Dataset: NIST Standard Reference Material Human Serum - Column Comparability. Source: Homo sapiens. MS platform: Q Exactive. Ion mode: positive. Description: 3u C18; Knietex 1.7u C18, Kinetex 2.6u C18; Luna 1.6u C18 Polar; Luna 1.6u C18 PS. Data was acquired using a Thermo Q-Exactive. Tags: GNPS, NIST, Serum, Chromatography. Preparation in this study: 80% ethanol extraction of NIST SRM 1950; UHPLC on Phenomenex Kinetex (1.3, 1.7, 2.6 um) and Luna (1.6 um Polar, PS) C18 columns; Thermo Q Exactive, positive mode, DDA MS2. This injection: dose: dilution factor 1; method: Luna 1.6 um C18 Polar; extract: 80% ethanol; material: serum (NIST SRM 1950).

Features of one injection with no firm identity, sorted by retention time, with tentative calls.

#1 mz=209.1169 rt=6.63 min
209.1173|100.00% precursor; 84.9597|52.15%; 153.0545|49.83% C8H9O3+ (C4H8 lost); 139.0389|32.86% C7H7O3+ (C5H10 lost); 143.9967|19.12%; 102.9702|16.60%; 135.0439|16.50% C8H7O2+ (C4H10O lost); 57.0703|9.75% C4H9+ (C8H8O3 lost); 120.9808|8.87%; 125.9861|4.76%; 193.1223|3.04%; 145.0002|2.84%; 117.9596|2.81%; 121.0285|2.74% C7H5O2+ (C5H12O lost); 149.0598|2.26% C9H9O2+ (C3H8O lost); 138.9916|2.10%; 162.0071|2.10%; 85.9633|2.07%; 167.0128|1.88%; 107.0860|1.19%
-> Ion formula C12H17O3+; adduct and structure open. This scan alone may not settle the call. Estimated probability 0.96.
Structure candidates for C12H16O3 [M+H]+, most likely first: Primin, CCCCCC1=CC(=O)C=C(OC)C1=O 0.10 | methyl 4-butoxybenzoate, CCCCOc1ccc(C(=O)OC)cc1 0.05 | 2,2,4-trimethyl-3,4-dihydrochromene-6,7-diol, CC1CC(C)(C)Oc2cc(O)c(O)cc21 0.04 | not listed 0.81

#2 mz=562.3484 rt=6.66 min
104.1069|100.00% C5H14NO+; 503.2744|34.33% C23H45NaO8P+ (C3H9N lost); 562.3520|17.52% precursor; 146.9817|14.99% C2H5NaO4P+; 184.0733|14.59%; 86.0965|13.24% C5H12N+; 379.2831|4.19%; 504.2813|4.15%; 370.2841|3.16%; 95.0855|3.08%; 338.7241|3.07%; 290.0779|2.81%; 96.9822|2.78%; 82.9950|2.57%; 102.9380|2.48%; 62.9236|2.48%; 63.9933|2.36%; 79.0179|2.10%
-> A weak lead: LPC 18:0;O, C26H54NO8P, [M+Na]+. Estimated probability 0.88.

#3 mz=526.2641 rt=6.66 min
287.1998|100.00% C19H27O2+; 463.2326|53.22% C25H35O8+ (CH5NO2 lost); 205.1223|47.92% C13H17O2+; 191.1065|44.63% C12H15O2+; 141.0181|38.18% C6H5O4+; 245.1533|23.56% C16H21O2+; 288.2032|10.79%; 217.1223|10.39% C14H17O2+; 85.0284|8.31% C4H5O2+; 464.2363|8.27%; 131.0337|6.20% C5H7O4+; 165.0907|6.10% C10H13O2+; 159.0288|5.36% C6H7O5+; 163.0757|5.33% C10H11O2+; 367.1369|5.15%; 113.0231|4.91% C5H5O3+; 149.0597|4.43% C9H9O2+; 206.1248|3.45%; 285.1847|3.23%; 445.2205|3.01%; 73.0285|2.71%; 447.3473|2.59%
-> Likely formula C26H36O10 ([M+NH4]+, ion C26H40NO10+). Likely class: Prenol lipids. Estimated probability 0.88.

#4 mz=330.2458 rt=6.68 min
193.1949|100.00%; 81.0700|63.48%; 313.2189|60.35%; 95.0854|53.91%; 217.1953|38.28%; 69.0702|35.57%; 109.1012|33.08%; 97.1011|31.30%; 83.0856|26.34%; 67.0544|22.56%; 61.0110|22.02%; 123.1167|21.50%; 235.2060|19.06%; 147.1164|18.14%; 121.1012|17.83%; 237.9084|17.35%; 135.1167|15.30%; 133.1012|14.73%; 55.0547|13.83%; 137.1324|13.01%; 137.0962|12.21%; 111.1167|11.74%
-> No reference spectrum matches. Formula candidates: C18H36NO2S+ (score 0.61, explains 96%). Top candidate: [M+H]+ of C18H35NO2S. Assuming C18H36NO2S+: assigned ions: 313.2189 C18H33O2S+, 235.2060 C16H27O+, 217.1953 C16H25+, 193.1949 C14H25+, 147.1164 C11H15+, 137.1324 C10H17+, 137.0962 C9H13O+, 135.1167 C10H15+, 133.1012 C10H13+, 123.1167 C9H15+, 121.1012 C9H13+, 111.1167 C8H15+, 109.1012 C8H13+, 97.1011 C7H13+, 95.0854 C7H11+, 83.0856 C6H11+, 81.0700 C6H9+, 69.0702 C5H9+, 67.0544 C5H7+, 61.0110 C2H5S+, 55.0547 C4H7+. Neutral losses: NH3 to 313.2189.

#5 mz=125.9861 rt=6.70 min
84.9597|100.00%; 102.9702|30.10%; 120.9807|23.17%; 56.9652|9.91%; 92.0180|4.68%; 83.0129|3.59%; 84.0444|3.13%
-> Probably not a sample metabolite as such: calcium adduct ion, CaC3H4NO2+. Estimated probability 0.65.

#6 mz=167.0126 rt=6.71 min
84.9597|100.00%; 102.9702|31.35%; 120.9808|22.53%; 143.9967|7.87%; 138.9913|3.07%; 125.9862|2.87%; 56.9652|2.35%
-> Reads as inorganic or metal-containing ion. Estimated probability 0.80.

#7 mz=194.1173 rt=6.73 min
194.1174|100.00% precursor; 135.0439|57.32% C8H7O2+ (C3H9N lost); 58.0655|16.09% C3H8N+ (C8H8O2 lost); 107.0490|2.78% C7H7O+ (C4H9NO lost); 136.0474|2.07%; 89.0596|2.05%
-> Likely formula C11H16NO2 ([M]+, ion C11H16NO2+). Estimated probability 0.88.
Structure candidates for C11H16NO2 [M]+, most likely first: (4-carboxyphenyl)methyl-trimethylazanium, C[N+](C)(C)Cc1ccc(C(=O)O)cc1 0.56 | (3-carboxyphenyl)methyl-trimethylazanium, C[N+](C)(C)Cc1cccc(C(=O)O)c1 0.06 | not listed 0.38

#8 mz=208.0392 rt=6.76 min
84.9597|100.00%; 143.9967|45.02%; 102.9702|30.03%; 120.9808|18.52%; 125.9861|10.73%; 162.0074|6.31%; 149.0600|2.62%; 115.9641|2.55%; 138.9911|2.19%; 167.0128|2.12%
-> Probably not a sample metabolite as such: calcium adduct ion, CaC7H10N3O2+. Estimated probability 0.80.
